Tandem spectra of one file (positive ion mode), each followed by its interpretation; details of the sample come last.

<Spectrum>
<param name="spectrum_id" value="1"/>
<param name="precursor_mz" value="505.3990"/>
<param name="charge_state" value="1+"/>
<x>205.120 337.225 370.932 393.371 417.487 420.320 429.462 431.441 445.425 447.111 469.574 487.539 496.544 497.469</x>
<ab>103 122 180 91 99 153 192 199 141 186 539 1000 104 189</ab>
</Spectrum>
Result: Best ion formula, uncertain: C30H53N2O4+. This scan alone may not settle the call. Some main peaks are unassigned, so the spectrum may be mixed. Retention 45.4 min.

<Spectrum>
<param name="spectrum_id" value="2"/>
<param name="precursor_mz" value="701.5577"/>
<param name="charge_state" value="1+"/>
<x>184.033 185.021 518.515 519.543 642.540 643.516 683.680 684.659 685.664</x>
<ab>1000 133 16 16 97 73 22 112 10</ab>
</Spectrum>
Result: Best ion formula, uncertain: C39H78N2O6P+. This scan alone may not settle the call. Some main peaks are unassigned, so the spectrum may be mixed. Retention 45.4 min.

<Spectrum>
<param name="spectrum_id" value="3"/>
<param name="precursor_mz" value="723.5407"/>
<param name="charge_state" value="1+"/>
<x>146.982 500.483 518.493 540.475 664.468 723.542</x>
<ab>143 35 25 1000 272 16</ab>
<label>"C2H5NaO4P+" "" "" "" "C36H68NNaO6P+" "precursor"</label>
</Spectrum>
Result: A weak lead: SM 34:2;O2, C39H77N2O6P, [M+Na]+. Retention 45.5 min.

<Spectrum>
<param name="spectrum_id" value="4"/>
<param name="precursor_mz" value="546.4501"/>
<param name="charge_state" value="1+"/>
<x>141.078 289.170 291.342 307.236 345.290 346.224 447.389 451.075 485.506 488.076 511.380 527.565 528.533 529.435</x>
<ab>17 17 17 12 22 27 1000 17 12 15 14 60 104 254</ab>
<label>"" "" "" "" "" "" "C32H49N+•" "" "" "" "" "" "" ""</label>
</Spectrum>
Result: Best ion formula, uncertain: C34H60NO4+. This scan alone may not settle the call. Retention 45.7 min.

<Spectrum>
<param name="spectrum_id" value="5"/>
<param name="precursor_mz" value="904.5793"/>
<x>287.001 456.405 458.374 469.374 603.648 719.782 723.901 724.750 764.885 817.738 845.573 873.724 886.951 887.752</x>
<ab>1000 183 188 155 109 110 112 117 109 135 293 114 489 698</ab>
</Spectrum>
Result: Best ion formula, uncertain: C47H85NO13P+. The selected precursor is its M+2 isotope peak. Retention 45.7 min.

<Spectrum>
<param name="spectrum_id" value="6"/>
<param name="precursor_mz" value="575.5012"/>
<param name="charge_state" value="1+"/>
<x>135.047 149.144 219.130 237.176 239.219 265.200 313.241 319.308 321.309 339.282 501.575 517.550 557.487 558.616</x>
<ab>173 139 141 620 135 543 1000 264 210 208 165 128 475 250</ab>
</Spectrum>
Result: Best ion formula, uncertain: C37H67O4+. Some main peaks are unassigned, so the spectrum may be mixed. Retention 45.7 min.

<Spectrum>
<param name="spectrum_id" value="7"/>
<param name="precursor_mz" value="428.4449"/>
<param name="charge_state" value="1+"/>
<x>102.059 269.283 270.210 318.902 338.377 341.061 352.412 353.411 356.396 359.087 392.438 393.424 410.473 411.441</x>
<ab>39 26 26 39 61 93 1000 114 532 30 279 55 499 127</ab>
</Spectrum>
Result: Best ion formula, uncertain: C27H58NO2+. This scan alone may not settle the call. Retention 45.8 min.

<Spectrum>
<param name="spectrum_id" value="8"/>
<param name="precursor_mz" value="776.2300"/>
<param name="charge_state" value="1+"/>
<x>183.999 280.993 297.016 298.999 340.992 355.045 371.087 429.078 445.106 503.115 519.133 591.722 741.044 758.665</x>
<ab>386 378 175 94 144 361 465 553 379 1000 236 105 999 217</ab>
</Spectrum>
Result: Reads as siloxane background ion. This scan alone may not settle the call. Retention 45.9 min.

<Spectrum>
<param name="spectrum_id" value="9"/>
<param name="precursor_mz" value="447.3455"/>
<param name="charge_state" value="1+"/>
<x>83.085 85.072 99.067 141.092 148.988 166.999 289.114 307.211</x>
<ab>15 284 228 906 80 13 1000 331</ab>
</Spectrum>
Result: Best ion formula, uncertain: C28H47O4+. Some main peaks are unassigned, so the spectrum may be mixed. Retention 46.2 min.

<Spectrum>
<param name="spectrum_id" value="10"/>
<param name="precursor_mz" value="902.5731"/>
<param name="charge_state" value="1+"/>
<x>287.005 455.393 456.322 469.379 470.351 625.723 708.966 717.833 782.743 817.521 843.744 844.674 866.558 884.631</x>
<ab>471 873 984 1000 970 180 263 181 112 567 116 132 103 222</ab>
<label>"" "" "" "C28H54O3P+" "" "" "" "" "" "C43H78O12P+" "" "" "C47H81NO11P+" ""</label>
</Spectrum>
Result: A weak lead: PI 38:5, C47H81O13P, [M+NH4]+. Another ion of the same compound would help confirm this. Retention 46.2 min.

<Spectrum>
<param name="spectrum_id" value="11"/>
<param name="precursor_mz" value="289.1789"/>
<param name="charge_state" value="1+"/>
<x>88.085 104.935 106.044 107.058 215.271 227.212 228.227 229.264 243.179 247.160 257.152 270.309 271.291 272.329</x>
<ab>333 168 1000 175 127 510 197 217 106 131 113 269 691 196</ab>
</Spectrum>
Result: Best ion formula, uncertain: C18H25O3+. This scan alone may not settle the call. Some main peaks are unassigned, so the spectrum may be mixed. Retention 46.2 min.

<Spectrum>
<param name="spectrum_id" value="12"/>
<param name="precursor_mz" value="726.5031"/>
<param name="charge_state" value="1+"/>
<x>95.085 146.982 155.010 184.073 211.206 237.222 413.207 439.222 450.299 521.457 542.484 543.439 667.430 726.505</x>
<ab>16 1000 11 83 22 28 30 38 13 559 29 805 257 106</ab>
<label>"" "C2H5NaO4P+" "" "" "" "" "" "" "" "" "" "" "C35H65NaO8P+" "precursor"</label>
</Spectrum>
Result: Likely formula C38H74NO8P ([M+Na]+, ion C38H74NNaO8P+). Class: Glycerophospholipids. Retention 46.3 min.

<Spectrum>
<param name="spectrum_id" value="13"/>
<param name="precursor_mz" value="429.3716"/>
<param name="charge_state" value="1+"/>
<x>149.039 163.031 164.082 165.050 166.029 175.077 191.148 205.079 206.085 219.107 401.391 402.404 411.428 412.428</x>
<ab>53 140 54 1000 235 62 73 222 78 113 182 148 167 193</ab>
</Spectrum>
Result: Ion formula C29H49O2+; adduct and structure open. This scan alone may not settle the call. Some main peaks are unassigned, so the spectrum may be mixed. Retention 46.5 min.

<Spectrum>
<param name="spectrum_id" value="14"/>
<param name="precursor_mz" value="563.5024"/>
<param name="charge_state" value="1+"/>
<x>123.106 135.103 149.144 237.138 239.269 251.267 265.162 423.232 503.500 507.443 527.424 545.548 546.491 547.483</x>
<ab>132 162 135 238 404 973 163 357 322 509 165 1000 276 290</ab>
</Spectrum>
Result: Ion formula C36H67O4+; adduct and structure open. This scan alone may not settle the call. Some main peaks are unassigned, so the spectrum may be mixed. Retention 46.6 min.

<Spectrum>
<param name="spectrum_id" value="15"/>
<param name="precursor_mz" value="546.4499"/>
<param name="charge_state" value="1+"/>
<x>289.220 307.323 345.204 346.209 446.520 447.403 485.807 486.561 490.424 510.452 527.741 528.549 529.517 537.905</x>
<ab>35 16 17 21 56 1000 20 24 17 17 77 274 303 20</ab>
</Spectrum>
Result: Best ion formula, uncertain: C34H60NO4+. This scan alone may not settle the call. Retention 46.7 min.

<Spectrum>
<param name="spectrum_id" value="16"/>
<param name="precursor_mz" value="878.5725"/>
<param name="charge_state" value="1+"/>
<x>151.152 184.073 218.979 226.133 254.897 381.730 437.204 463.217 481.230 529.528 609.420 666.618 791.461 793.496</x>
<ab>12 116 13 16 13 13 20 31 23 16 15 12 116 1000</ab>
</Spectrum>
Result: Best ion formula, uncertain: C45H85NO13P+. Another ion of the same compound would help confirm this. Retention 46.9 min.

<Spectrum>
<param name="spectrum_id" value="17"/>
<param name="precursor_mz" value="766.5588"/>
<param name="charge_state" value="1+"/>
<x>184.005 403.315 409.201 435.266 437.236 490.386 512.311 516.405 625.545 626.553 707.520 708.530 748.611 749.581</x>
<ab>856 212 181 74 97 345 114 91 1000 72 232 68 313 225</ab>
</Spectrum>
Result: Best ion formula, uncertain: C40H81NO10P+. This scan alone may not settle the call. Retention 47.0 min.

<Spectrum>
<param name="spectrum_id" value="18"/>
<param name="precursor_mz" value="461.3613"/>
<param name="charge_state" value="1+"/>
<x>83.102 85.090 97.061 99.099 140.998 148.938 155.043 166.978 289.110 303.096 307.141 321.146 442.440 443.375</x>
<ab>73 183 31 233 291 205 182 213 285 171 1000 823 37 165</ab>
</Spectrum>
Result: Ion formula C29H49O4+; adduct and structure open. This scan alone may not settle the call. Some main peaks are unassigned, so the spectrum may be mixed. Retention 47.0 min.

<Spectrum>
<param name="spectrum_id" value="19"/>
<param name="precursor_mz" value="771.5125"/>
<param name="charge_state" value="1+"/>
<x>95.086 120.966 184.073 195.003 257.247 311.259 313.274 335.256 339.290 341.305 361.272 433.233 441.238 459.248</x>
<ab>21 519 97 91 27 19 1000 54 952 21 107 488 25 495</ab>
<label>"" "" "" "C3H9NaO6P+" "" "" "C19H37O3+" "C19H36NaO3+" "C21H39O3+" "" "C21H38NaO3+" "C19H39NaO7P+" "" "C21H41NaO7P+"</label>
</Spectrum>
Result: Best ion formula, uncertain: C40H77NaO10P+. Retention 47.1 min.

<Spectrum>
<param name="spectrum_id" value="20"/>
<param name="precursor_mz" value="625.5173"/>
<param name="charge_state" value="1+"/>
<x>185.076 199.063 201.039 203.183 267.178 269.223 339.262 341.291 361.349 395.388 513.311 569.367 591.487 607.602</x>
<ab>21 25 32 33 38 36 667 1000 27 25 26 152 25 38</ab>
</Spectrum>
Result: Ion formula C41H69O4+; adduct and structure open. This scan alone may not settle the call. Some main peaks are unassigned, so the spectrum may be mixed. Retention 47.1 min.

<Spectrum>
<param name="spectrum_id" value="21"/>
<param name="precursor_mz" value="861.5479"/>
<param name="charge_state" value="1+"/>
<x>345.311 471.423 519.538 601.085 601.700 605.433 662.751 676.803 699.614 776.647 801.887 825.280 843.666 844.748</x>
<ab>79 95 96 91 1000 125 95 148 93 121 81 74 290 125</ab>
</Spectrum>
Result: Best ion formula, uncertain: C45H82O13P+. Another ion of the same compound would help confirm this. Some main peaks are unassigned, so the spectrum may be mixed. Retention 47.2 min.

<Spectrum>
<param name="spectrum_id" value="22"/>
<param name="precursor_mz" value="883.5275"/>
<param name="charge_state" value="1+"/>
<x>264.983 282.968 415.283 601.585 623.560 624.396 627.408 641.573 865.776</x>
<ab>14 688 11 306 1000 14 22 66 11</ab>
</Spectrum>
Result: Likely formula C45H81O13P ([M+Na]+, ion C45H81NaO13P+). Class: Glycerophospholipids. This scan alone may not settle the call. Retention 47.2 min.

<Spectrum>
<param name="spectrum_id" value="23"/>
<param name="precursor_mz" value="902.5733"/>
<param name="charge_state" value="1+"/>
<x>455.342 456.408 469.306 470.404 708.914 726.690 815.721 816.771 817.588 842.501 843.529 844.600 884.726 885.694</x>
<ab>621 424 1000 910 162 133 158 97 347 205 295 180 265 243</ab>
<label>"" "" "C26H46O5P+" "" "" "" "" "" "" "" "C44H78NO12P+•" "" "" ""</label>
</Spectrum>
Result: Best ion formula, uncertain: C47H85NO13P+. Another ion of the same compound would help confirm this. Retention 47.3 min.

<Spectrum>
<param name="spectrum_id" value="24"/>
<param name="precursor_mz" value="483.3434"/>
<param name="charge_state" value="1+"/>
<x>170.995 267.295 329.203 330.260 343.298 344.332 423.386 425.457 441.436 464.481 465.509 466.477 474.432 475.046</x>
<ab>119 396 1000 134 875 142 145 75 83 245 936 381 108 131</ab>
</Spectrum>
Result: Best ion formula, uncertain: C29H48NaO4+. This scan alone may not settle the call. Retention 47.3 min.

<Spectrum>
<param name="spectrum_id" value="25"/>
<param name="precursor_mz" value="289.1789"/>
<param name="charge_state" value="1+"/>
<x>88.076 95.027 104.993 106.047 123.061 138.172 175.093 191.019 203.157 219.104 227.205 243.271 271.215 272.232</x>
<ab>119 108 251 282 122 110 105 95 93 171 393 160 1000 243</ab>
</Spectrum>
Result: Best ion formula, uncertain: C18H25O3+. This scan alone may not settle the call. Some main peaks are unassigned, so the spectrum may be mixed. Retention 47.3 min.

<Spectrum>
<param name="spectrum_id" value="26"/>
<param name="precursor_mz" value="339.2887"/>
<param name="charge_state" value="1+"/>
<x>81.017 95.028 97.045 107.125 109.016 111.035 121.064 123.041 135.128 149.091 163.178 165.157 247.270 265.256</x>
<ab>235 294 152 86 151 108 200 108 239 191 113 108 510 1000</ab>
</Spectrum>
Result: Best ion formula, uncertain: C21H39O3+. This scan alone may not settle the call. Some main peaks are unassigned, so the spectrum may be mixed. Retention 47.4 min.

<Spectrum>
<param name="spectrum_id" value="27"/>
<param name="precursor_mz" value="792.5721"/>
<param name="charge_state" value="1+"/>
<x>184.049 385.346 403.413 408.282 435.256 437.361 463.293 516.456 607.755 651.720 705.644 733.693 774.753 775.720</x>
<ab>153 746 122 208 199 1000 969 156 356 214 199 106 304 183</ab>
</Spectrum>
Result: Best ion formula, uncertain: C42H83NO10P+. This scan alone may not settle the call. Retention 47.5 min.

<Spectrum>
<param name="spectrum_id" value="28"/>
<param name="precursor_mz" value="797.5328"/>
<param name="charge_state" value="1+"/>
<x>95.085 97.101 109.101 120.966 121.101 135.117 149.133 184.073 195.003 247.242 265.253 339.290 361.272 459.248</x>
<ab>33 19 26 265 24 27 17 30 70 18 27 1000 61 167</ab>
<label>"" "" "" "" "" "" "" "" "C3H9NaO6P+" "" "" "C21H39O3+" "" ""</label>
</Spectrum>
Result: Best ion formula, uncertain: C42H79NaO10P+. Retention 47.7 min.

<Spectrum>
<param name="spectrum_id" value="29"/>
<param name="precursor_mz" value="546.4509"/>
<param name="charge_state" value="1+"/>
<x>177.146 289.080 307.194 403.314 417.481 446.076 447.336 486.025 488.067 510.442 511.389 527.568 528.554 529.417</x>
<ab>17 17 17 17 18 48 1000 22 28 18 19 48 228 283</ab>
<label>"" "" "" "" "" "" "C27H45NO4+•" "" "" "" "" "" "" ""</label>
</Spectrum>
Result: Best ion formula, uncertain: C34H60NO4+. This scan alone may not settle the call. Retention 47.8 min.

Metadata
Organism or sample type: Homo sapiens
Mass spectrometer: LTQ Orbitrap Velos
Sample metadata: treatment: mock infection; material: Calu-3 2B4 cells; method: lipidomics, positive mode; time: 0 hours
Dataset: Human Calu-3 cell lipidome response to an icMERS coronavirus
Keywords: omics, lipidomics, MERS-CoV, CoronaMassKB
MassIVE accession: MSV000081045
